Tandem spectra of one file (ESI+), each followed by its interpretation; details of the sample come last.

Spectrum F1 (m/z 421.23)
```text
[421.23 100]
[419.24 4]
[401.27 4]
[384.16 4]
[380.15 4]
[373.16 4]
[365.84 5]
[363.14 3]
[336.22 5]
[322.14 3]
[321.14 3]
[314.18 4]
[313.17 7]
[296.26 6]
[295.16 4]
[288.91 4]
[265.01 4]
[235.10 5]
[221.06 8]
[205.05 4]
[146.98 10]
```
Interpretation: Best ion formula, uncertain: C18H39NaO7P+. Elutes at 6.2 min.

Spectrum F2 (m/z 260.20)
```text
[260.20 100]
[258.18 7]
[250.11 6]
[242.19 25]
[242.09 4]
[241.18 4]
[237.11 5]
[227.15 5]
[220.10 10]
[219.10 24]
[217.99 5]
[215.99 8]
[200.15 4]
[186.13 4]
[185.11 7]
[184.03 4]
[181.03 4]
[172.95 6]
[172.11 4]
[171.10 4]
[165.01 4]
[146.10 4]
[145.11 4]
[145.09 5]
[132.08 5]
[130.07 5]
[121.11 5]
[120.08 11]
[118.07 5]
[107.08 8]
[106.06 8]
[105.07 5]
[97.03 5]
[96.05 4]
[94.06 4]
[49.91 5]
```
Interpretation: Best ion formula, uncertain: C17H26NO+. Elutes at 2.9 min.

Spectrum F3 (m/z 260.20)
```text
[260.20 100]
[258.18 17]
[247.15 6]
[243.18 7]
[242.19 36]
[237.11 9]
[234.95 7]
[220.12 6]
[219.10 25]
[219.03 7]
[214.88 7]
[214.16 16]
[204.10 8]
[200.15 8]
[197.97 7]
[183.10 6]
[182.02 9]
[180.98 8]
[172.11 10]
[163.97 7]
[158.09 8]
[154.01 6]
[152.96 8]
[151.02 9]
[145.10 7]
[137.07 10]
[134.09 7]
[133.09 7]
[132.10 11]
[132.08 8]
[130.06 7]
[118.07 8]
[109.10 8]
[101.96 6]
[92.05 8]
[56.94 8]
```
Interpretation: Best ion formula, uncertain: C17H26NO+. Elutes at 2.9 min.

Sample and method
Species: Cyanobacteria
Instrument: maXis
Preparation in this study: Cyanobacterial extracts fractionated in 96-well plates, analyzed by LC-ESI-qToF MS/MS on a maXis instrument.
Method: LC-ESI-qToF MS/MS, maXis
Study: Cyanobacteria
Accession: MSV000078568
